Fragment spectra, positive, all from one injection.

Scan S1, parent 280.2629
strong (>30%): 95.0858 [C7H11+ (C11H23NO lost)] 81.0703 [C6H9+ (C12H25NO lost)] 83.0860 [C6H11+ (C12H23NO lost)] 69.0705 [C5H9+] 109.1014 [C8H13+ (C10H21NO lost)] 97.1015 [C7H13+ (C11H21NO lost)] 245.2258 [C18H29+ (H2O + NH3 lost)] 263.2364 [C18H31O+ (NH3 lost)] 67.0548 [C5H7+] 57.0706 [C4H9+]
medium (5-30%): 123.1168 [C9H15+ (C9H19NO lost)] 121.1012 [C9H13+ (C9H21NO lost)] 133.1010 [C10H13+ (C8H21NO lost)] 55.0549 [C4H7+]
-> Tentatively the lipid FA 18:2 amide (C18H33NO, [M+H]+). Elutes at 306 s.

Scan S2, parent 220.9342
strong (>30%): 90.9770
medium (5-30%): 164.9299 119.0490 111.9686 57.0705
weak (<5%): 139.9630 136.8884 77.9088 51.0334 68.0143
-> Reads as inorganic or metal-containing ion. Elutes at 309 s.

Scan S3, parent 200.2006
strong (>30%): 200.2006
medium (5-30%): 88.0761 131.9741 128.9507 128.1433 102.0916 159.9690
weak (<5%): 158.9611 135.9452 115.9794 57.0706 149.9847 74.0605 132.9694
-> C12H26NO+; most likely C12H25NO as [M+H]+. No structure assigned. Elutes at 310 s.

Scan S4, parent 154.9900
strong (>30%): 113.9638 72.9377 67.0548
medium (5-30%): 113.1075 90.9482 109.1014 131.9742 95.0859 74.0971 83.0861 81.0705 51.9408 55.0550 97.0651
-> Likely iron adduct ion: FeC4H7N2O+. Elutes at 310 s.

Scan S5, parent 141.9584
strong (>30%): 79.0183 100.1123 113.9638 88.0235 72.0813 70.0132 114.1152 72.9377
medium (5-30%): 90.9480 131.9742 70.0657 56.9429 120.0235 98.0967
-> Likely iron adduct ion: FeC3H4NO2+. A better scan would help confirm this. Elutes at 311 s.

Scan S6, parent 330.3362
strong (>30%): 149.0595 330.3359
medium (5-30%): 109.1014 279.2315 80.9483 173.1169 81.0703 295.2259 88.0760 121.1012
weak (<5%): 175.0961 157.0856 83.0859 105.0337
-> Composition C20H44NO2+; not identified further. A better scan would help confirm this. Elutes at 311 s.

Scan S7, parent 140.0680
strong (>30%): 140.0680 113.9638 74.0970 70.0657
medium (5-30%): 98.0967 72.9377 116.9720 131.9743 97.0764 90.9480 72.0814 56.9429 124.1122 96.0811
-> Tentative composition C5H11NNaO2+. May be an in-source fragment. Some main peaks are unassigned, so the spectrum may be mixed. Elutes at 313 s.

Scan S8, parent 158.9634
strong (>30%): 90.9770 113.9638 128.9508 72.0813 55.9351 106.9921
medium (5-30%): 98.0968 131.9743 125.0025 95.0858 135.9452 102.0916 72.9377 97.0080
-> No confident match or formula. Elutes at 313 s.

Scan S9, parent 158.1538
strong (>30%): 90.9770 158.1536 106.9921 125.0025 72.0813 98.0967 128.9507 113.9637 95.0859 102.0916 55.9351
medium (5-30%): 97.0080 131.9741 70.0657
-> Tentative composition C9H20NO+. Some main peaks are unassigned, so the spectrum may be mixed. Elutes at 314 s.

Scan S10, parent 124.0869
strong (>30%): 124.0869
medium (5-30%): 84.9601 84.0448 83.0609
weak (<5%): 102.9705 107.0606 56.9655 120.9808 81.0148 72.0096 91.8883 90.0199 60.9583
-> Tentative composition C6H10N3+. A better scan would help confirm this. Elutes at 314 s.

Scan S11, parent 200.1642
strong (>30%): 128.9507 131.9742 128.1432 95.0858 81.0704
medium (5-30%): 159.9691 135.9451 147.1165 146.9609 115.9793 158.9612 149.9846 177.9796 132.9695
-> Tentative composition C11H22NO2+. A better scan would help confirm this. Some main peaks are unassigned, so the spectrum may be mixed. Elutes at 315 s.

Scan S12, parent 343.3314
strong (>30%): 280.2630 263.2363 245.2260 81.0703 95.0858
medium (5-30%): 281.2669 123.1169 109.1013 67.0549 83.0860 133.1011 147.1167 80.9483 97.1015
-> By mass alone: 133.1011 C10H13+, 123.1169 C9H15+, 109.1013 C8H13+, 97.1015 C7H13+, 95.0858 C7H11+, 83.0860 C6H11+, 81.0703 C6H9+. Elutes at 316 s.

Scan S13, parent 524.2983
strong (>30%): 339.2888 [C21H39O3+ (C3H8NO6P lost)] 184.0731 [C5H15NO4P+]
medium (5-30%): 340.2921 69.0705 [C5H9+] 95.0859 [C7H11+] 83.0860 [C6H11+] 185.0765 81.0704 [C6H9+] 97.1016 [C7H13+] 135.1169 [C10H15+] 121.1012 [C9H13+] 109.1014 [C8H13+] 93.0702 [C7H9+] 88.0397 [C3H6NO2+]
-> C24H47NO9P+; most likely C24H46NO9P as [M+H]+. No structure assigned. Elutes at 317 s.

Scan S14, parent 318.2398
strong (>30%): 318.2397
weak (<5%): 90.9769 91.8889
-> Composition C18H33NNaO2+; not identified further. This ion alone may not settle the call. Elutes at 318 s.

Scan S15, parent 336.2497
strong (>30%): 220.1304 [C11H19NNaO2+ (C7H16O lost)] 94.0267 [C3H5NNaO+] 336.2502 [C18H35NNaO3+ precursor]
medium (5-30%): 81.0190 151.0967 180.0992 [C8H15NNaO2+ (C10H20O lost)] 108.0422 [C4H7NNaO+] 80.9483 221.1341 234.1458 [C12H21NNaO2+ (C6H14O lost)] 166.0838 [C7H13NNaO2+ (C11H22O lost)] 90.9771 318.2391 95.0346
-> C18H35NNaO3+; most likely C18H35NO3 as [M+Na]+. No structure assigned. A better scan would help confirm this. Elutes at 318 s.

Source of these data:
Organism: Homo sapiens
Acquired on: Q Exactive
Study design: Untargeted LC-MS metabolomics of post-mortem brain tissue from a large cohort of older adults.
Material: brain tissue
Project: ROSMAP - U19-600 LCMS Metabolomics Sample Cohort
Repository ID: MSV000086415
